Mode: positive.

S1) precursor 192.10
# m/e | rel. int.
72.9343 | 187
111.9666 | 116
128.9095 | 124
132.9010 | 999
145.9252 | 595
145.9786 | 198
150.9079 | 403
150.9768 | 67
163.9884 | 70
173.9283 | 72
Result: Likely inorganic or metal-containing ion. A better scan would help confirm this. Confidence 0.78. Eluted at 234 s.

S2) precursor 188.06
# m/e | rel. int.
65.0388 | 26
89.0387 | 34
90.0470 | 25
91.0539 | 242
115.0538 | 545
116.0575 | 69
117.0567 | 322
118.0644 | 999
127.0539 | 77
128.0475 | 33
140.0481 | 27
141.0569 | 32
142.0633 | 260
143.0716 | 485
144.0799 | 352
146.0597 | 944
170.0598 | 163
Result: Likely inorganic or metal-containing ion. A better scan would help confirm this. Confidence 0.78. Eluted at 234 s.

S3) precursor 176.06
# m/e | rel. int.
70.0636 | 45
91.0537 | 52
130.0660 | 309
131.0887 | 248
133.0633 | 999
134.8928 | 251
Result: Likely inorganic or metal-containing ion. A better scan would help confirm this. Confidence 0.78. Eluted at 233 s.

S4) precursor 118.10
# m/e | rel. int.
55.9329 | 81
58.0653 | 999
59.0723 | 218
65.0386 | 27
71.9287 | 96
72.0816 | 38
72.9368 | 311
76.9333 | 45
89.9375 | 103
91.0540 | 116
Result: No annotation. Eluted at 234 s.

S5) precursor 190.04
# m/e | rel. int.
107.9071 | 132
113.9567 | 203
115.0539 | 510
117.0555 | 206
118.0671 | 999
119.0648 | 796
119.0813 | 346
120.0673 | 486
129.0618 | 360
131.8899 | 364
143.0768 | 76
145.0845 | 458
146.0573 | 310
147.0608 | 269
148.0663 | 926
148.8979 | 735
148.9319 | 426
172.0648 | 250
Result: Likely inorganic or metal-containing ion. A better scan would help confirm this. Confidence 0.78. Eluted at 234 s.

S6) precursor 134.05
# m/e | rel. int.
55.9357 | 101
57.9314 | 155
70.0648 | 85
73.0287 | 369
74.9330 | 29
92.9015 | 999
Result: Likely inorganic or metal-containing ion. A better scan would help confirm this. Confidence 0.78. Eluted at 234 s.

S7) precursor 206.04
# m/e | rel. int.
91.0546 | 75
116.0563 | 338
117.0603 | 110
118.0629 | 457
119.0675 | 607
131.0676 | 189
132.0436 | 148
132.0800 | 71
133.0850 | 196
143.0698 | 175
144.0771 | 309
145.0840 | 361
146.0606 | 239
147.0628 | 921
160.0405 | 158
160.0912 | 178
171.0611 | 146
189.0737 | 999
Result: Likely siloxane background ion. A better scan would help confirm this. Confidence 0.93. Eluted at 234 s.

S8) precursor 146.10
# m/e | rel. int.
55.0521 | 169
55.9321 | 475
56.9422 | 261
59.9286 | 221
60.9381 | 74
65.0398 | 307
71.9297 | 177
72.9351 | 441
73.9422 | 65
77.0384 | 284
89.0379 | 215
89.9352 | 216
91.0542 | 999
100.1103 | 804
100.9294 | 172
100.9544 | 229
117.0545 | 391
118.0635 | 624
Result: Likely inorganic or metal-containing ion. A better scan would help confirm this. Confidence 0.78. Eluted at 234 s.

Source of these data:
Source: Mus musculus
MS platform: ABI Sciex 5600 TripleTOF
Study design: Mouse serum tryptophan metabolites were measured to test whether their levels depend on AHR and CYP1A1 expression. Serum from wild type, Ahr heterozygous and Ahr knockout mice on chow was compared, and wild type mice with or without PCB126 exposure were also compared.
Genotype: Ahr knockout (Ahr-/-)
Material: serum
Treatment: none (chow diet)
This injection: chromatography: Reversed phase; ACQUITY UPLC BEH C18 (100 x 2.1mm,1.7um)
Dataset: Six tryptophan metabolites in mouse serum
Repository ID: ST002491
